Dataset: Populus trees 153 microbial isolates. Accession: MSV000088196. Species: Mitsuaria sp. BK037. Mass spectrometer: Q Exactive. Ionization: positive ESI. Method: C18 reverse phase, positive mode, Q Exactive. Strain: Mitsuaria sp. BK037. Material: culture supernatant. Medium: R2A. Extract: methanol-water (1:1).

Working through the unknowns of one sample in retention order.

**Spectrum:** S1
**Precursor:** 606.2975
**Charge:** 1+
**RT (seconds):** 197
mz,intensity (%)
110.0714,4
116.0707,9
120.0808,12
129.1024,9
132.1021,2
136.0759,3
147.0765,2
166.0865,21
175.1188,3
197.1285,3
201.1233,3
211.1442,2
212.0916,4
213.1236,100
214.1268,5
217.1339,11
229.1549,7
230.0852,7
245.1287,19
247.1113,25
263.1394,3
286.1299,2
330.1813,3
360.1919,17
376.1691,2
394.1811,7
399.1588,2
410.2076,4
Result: C29H44N5O7S+; most likely C29H43N5O7S as [M+H]+. No structure assigned. Class: Polypeptides.
Peak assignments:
245.1287 C14H17N2O2+
230.0852 C10H16NO3S+
229.1549 C11H21N2O3+
217.1339 C13H17N2O+
213.1236 C10H17N2O3+
212.0916 C10H14NO4+
166.0865 C9H12NO2+
116.0707 C5H10NO2+

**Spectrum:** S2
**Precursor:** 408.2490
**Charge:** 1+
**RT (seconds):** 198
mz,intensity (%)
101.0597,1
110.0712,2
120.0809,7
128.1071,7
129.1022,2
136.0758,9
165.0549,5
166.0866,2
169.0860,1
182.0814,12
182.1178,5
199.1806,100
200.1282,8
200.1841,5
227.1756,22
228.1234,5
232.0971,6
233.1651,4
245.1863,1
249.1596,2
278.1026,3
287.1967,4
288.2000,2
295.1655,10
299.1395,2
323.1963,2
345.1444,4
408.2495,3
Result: [M+H]+ of C21H33N3O5; a weak lead is Ile-Leu-Tyr, CCC(C)C(N)C(=O)NC(CC(C)C)C(=O)NC(Cc1ccc(O)cc1)C(=O)O or something close to it.
Peak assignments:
408.2495 C21H34N3O5+ (precursor)
295.1655 C15H23N2O4+
287.1967 C14H27N2O4+
233.1651 C14H21N2O+
232.0971 C13H14NO3+
228.1234 C11H18NO4+
227.1756 C12H23N2O2+
200.1282 C10H18NO3+
199.1806 C11H23N2O+
182.1178 C10H16NO2+
182.0814 C9H12NO3+
165.0549 C9H9O3+
136.0758 C8H10NO+
128.1071 C7H14NO+

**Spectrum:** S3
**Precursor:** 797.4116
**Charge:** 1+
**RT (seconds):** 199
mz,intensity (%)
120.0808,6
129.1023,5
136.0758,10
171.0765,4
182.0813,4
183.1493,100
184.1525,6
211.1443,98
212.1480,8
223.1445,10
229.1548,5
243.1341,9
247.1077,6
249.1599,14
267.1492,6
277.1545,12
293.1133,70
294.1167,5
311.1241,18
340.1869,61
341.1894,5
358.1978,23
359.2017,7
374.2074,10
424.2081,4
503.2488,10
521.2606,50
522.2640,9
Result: C40H57N6O11+; most likely C40H56N6O11 as [M+H]+. No structure assigned.
Peak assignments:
521.2606 C25H37N4O8+
374.2074 C20H28N3O4+
358.1978 C16H28N3O6+
340.1869 C16H26N3O5+
293.1133 C14H17N2O5+
277.1545 C15H21N2O3+
267.1492 C17H19N2O+
249.1599 C14H21N2O2+
247.1077 C13H15N2O3+
243.1341 C11H19N2O4+
229.1548 C11H21N2O3+
223.1445 C12H19N2O2+
211.1443 C11H19N2O2+
183.1493 C10H19N2O+
182.0813 C9H12NO3+
171.0765 C7H11N2O3+
136.0758 C8H10NO+

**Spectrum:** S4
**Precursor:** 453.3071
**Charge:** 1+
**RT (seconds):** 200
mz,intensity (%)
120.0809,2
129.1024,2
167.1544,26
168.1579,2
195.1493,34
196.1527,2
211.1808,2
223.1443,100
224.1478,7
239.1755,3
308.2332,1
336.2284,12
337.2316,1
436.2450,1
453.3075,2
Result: C23H41N4O5+; most likely C23H40N4O5 as [M+H]+. No structure assigned.
Peak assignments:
453.3075 C23H41N4O5+ (precursor)
336.2284 C18H30N3O3+
223.1443 C12H19N2O2+
195.1493 C11H19N2O+
167.1544 C10H19N2+

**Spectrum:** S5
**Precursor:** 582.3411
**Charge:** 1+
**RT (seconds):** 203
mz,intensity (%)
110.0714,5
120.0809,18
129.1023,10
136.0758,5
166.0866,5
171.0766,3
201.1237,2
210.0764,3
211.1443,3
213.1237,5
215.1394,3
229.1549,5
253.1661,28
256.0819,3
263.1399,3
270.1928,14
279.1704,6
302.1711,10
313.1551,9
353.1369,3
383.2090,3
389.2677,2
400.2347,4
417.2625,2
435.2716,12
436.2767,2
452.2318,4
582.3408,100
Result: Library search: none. No formula scored well. Low-mass fragments fit 171.0766 C7H11N2O3+, 166.0866 C9H12NO2+, 136.0758 C8H10NO+, 110.0714 C5H8N3+. Possible markers: 136.0758 (tyrosine immonium), 110.0714 (histidine immonium).

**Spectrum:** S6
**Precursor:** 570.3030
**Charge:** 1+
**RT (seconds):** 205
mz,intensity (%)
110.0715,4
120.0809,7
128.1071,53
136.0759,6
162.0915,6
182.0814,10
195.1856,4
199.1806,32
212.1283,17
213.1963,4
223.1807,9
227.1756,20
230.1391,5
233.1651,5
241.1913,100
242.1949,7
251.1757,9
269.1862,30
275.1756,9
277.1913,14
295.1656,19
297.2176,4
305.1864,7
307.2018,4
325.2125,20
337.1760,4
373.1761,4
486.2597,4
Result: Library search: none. Ranked ion formulas (unconfirmed): C27H44N3O10+ (score 0.16, explains 97%). Low-mass fragments fit 136.0759 C8H10NO+, 128.1071 C7H14NO+.

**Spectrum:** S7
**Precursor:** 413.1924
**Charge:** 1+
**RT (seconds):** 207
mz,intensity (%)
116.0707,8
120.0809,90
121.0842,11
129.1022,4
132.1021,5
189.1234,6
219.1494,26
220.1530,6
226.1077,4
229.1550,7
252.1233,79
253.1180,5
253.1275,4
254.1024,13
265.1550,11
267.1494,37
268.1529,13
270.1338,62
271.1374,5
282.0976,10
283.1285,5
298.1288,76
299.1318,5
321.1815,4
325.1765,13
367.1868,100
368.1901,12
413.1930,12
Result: C19H29N2O8+; most likely C19H28N2O8 as [M+H]+. No structure assigned. A better scan would help confirm this.
Peak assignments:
413.1930 C19H29N2O8+ (precursor)
367.1868 C18H27N2O6+
325.1765 C16H25N2O5+
321.1815 C17H25N2O4+
298.1288 C14H20NO6+
283.1285 C13H19N2O5+
282.0976 C13H16NO6+
270.1338 C13H20NO5+
267.1494 C17H19N2O+
265.1550 C14H21N2O3+
254.1024 C12H16NO5+
253.1180 C12H17N2O4+
252.1233 C13H18NO4+
229.1550 C11H21N2O3+
226.1077 C11H16NO4+
219.1494 C13H19N2O+
189.1234 C8H17N2O3+
132.1021 C6H14NO2+
116.0707 C5H10NO2+

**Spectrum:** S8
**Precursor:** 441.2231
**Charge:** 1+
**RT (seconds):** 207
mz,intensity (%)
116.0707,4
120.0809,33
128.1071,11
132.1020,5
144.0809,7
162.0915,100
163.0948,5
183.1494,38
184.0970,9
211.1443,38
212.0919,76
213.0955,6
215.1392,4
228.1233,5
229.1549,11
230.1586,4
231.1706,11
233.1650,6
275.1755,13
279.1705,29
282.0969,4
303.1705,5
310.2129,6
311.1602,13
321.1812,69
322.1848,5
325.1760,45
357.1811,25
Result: C21H33N2O8+; most likely C21H32N2O8 as [M+H]+. No structure assigned.
Peak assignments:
357.1811 C20H25N2O4+
325.1760 C16H25N2O5+
321.1812 C17H25N2O4+
311.1602 C15H23N2O5+
303.1705 C17H23N2O3+
282.0969 C13H16NO6+
279.1705 C15H23N2O3+
275.1755 C16H23N2O2+
233.1650 C14H21N2O+
231.1706 C11H23N2O3+
229.1549 C11H21N2O3+
228.1233 C11H18NO4+
212.0919 C10H14NO4+
211.1443 C11H19N2O2+
184.0970 C9H14NO3+
183.1494 C10H19N2O+
162.0915 C10H12NO+
144.0809 C10H10N+
132.1020 C6H14NO2+
128.1071 C7H14NO+

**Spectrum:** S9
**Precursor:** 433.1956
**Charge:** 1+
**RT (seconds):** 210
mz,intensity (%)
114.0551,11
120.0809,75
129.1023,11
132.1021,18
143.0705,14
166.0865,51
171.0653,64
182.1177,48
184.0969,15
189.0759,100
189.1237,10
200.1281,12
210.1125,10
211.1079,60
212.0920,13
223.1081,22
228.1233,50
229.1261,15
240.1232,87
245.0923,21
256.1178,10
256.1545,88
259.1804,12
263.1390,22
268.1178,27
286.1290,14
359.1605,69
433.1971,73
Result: Best ion formula, uncertain: C22H29N2O7+. A better scan would help confirm this.
Peak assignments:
433.1971 C22H29N2O7+ (precursor)
359.1605 C19H23N2O5+
286.1290 C13H20NO6+
268.1178 C13H18NO5+
263.1390 C14H19N2O3+
259.1804 C16H23N2O+
256.1545 C13H22NO4+
256.1178 C12H18NO5+
245.0923 C13H13N2O3+
240.1232 C12H18NO4+
228.1233 C11H18NO4+
223.1081 C11H15N2O3+
212.0920 C10H14NO4+
211.1079 C10H15N2O3+
210.1125 C11H16NO3+
200.1281 C10H18NO3+
189.1237 C8H17N2O3+
189.0759 C8H13O5+
184.0969 C9H14NO3+
182.1177 C10H16NO2+
171.0653 C8H11O4+
166.0865 C9H12NO2+
143.0705 C7H11O3+
132.1021 C6H14NO2+
114.0551 C5H8NO2+

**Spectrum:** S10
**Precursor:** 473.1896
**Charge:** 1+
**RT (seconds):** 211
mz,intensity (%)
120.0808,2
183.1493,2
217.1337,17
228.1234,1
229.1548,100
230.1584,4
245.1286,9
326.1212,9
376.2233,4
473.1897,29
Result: C22H30N2NaO8+; most likely C22H30N2O8 as [M+Na]+. No structure assigned. This ion alone may not settle the call.
Peak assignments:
473.1897 C22H30N2NaO8+ (precursor)
326.1212 C13H21NNaO7+
245.1286 C14H17N2O2+
229.1548 C11H21N2O3+
217.1337 C13H17N2O+

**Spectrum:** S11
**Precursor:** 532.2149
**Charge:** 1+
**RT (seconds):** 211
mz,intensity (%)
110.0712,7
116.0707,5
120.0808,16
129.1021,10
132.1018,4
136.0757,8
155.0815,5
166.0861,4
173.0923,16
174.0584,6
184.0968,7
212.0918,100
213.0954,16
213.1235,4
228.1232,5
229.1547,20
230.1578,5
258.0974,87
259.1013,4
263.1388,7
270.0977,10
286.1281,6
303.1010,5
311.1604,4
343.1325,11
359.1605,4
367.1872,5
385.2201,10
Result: C22H34N3O12+; most likely C11H15NO6 as [2M+NH4]+. No structure assigned. Class: Carboxylic acids and derivatives. This ion alone may not settle the call.
Peak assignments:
385.2201 C18H31N3O6+•
367.1872 C18H27N2O6+
286.1281 C13H20NO6+
270.0977 C12H16NO6+
263.1388 C14H19N2O3+
258.0974 C11H16NO6+
229.1547 C11H21N2O3+
228.1232 C11H18NO4+
213.1235 C10H17N2O3+
212.0918 C10H14NO4+
184.0968 C9H14NO3+
173.0923 C7H13N2O3+
166.0861 C9H12NO2+
155.0815 C7H11N2O2+
136.0757 C8H10NO+
116.0707 C5H10NO2+
110.0712 C5H8N3+

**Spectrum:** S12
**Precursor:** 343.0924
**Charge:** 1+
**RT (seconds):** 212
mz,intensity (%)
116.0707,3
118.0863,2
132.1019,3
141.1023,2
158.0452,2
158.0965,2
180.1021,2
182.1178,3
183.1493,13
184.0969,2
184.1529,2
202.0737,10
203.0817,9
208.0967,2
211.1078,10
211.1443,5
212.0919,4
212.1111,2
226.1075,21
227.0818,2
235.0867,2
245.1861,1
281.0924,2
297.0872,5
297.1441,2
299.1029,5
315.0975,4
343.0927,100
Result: Reads as metal adduct ion.

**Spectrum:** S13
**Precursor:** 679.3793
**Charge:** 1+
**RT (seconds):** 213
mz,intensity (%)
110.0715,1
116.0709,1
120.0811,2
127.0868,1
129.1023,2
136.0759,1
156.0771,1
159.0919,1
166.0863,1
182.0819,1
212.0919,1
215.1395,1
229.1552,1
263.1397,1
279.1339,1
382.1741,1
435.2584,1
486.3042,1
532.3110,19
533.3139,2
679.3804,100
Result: C34H52N6NaO7+; most likely C34H52N6O7 as [M+Na]+. No structure assigned.
Candidates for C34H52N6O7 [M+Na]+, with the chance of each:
CC(C)C(N)C(=O)NC(C(=O)NC(C(=O)N1CCCC1C(=O)N1CCCC1C(=O)NC(Cc1ccccc1)C(=O)O)C(C)C)C(C)C (17%)
something else (83%)
Peak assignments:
679.3804 C34H52N6NaO7+ (precursor)
532.3110 C25H43N5NaO6+
435.2584 C20H36N4NaO5+
382.1741 C19H25N3NaO4+
263.1397 C14H19N2O3+
229.1552 C11H21N2O3+
136.0759 C8H10NO+
116.0709 C5H10NO2+
110.0715 C5H8N3+

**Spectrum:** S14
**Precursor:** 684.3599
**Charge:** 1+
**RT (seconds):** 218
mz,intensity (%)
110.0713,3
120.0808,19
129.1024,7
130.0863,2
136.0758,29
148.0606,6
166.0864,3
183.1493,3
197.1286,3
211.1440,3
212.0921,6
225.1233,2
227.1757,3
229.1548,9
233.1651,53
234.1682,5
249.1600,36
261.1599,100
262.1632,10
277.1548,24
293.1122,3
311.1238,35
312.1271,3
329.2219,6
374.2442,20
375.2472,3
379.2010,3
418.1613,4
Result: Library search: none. No formula scored well. Low-mass fragments fit 148.0606 C5H10NO4+, 136.0758 C8H10NO+. Possible markers: 136.0758 (tyrosine immonium).

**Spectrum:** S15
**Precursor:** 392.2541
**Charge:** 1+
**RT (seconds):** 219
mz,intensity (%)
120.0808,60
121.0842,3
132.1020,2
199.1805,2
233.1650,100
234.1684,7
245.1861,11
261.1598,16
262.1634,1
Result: [M+H]+ of C21H33N3O4; a weak lead is Phe-Leu-Leu, CC(C)CC(NC(=O)C(CC(C)C)NC(=O)C(N)Cc1ccccc1)C(=O)O or something close to it.
Candidates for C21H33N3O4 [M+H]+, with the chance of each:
Phe-Leu-Leu, CC(C)CC(NC(=O)C(CC(C)C)NC(=O)C(N)Cc1ccccc1)C(=O)O (34%)
Phe-Leu-Ile, CCC(C)C(NC(=O)C(CC(C)C)NC(=O)C(N)Cc1ccccc1)C(=O)O (14%)
Phe-Ile-Leu, CCC(C)C(NC(=O)C(N)Cc1ccccc1)C(=O)NC(CC(C)C)C(=O)O (8%)
Phe-Ile-Ile, CCC(C)C(NC(=O)C(NC(=O)C(N)Cc1ccccc1)C(C)CC)C(=O)O (5%)
something else (39%)
Peak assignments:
261.1598 C15H21N2O2+
245.1861 C12H25N2O3+
233.1650 C14H21N2O+

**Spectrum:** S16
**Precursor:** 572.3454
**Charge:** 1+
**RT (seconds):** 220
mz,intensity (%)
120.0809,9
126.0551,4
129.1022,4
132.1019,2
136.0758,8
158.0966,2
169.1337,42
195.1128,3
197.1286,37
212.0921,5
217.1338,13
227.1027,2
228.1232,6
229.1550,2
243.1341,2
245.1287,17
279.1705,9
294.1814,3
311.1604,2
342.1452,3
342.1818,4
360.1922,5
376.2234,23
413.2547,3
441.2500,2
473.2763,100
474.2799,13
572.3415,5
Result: [M+H]+ of C30H45N5O6; a weak lead is CC(C)CC(NC(=O)C(Cc1ccccc1)NC(=O)C1CCCN1C(=O)C1CCCN1C(=O)C(N)C(C)C)C(=O)O or something close to it.
Candidates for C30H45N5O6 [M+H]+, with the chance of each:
CC(C)CC(NC(=O)C(Cc1ccccc1)NC(=O)C1CCCN1C(=O)C1CCCN1C(=O)C(N)C(C)C)C(=O)O (54%)
CCC(C)C(NC(=O)C(Cc1ccccc1)NC(=O)C1CCCN1C(=O)C1CCCN1C(=O)C(N)C(C)C)C(=O)O (in silico) (5%)
something else (41%)
Peak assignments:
572.3415 C30H46N5O6+ (precursor)
473.2763 C25H37N4O5+
376.2234 C20H30N3O4+
360.1922 C19H26N3O4+
279.1705 C15H23N2O3+
245.1287 C14H17N2O2+
228.1232 C11H18NO4+
217.1338 C13H17N2O+
212.0921 C10H14NO4+
197.1286 C10H17N2O2+
169.1337 C9H17N2O+
136.0758 C8H10NO+
126.0551 C6H8NO2+

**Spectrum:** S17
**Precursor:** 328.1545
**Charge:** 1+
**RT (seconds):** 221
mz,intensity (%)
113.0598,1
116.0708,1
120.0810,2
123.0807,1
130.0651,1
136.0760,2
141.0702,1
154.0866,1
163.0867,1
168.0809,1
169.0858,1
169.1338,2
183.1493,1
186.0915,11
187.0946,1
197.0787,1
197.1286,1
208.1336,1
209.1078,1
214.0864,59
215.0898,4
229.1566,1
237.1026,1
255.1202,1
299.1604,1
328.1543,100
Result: C19H22NO4+; most likely C19H21NO4 as [M+H]+. No structure assigned.
Peak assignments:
328.1543 C19H22NO4+ (precursor)
214.0864 C13H12NO2+
186.0915 C12H12NO+

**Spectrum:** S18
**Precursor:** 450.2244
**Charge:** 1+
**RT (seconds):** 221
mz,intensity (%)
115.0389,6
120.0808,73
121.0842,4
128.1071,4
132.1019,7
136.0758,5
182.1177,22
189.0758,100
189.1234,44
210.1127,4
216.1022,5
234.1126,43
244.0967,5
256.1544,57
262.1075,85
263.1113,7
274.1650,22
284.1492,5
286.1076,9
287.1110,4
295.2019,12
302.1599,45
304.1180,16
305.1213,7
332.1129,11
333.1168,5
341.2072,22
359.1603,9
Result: Best ion formula, uncertain: C22H32N3O7+. This ion alone may not settle the call.
Peak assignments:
359.1603 C19H23N2O5+
341.2072 C17H29N2O5+
332.1129 C17H18NO6+
304.1180 C16H18NO5+
302.1599 C14H24NO6+
295.2019 C16H27N2O3+
286.1076 C16H16NO4+
284.1492 C14H22NO5+
274.1650 C13H24NO5+
262.1075 C14H16NO4+
256.1544 C13H22NO4+
244.0967 C14H14NO3+
234.1126 C13H16NO3+
216.1022 C13H14NO2+
210.1127 C11H16NO3+
189.1234 C8H17N2O3+
189.0758 C8H13O5+
182.1177 C10H16NO2+
136.0758 C8H10NO+
132.1019 C6H14NO2+
128.1071 C7H14NO+
115.0389 C5H7O3+

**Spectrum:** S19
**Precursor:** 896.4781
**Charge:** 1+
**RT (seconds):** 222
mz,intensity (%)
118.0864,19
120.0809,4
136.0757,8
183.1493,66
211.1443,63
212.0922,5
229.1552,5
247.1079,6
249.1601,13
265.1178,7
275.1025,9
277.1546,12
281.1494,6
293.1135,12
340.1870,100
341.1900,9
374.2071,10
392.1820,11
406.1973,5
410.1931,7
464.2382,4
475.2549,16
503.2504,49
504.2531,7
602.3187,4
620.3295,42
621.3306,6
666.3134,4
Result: Best ion formula, uncertain: C45H66N7O12+.
Peak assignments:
666.3134 C34H44N5O9+
620.3295 C30H46N5O9+
406.1973 C20H28N3O6+
374.2071 C20H28N3O4+
293.1135 C14H17N2O5+
281.1494 C14H21N2O4+
277.1546 C15H21N2O3+
275.1025 C14H15N2O4+
265.1178 C13H17N2O4+
249.1601 C14H21N2O2+
247.1079 C13H15N2O3+
229.1552 C11H21N2O3+
212.0922 C10H14NO4+
211.1443 C11H19N2O2+
183.1493 C10H19N2O+
136.0757 C8H10NO+
118.0864 C5H12NO2+
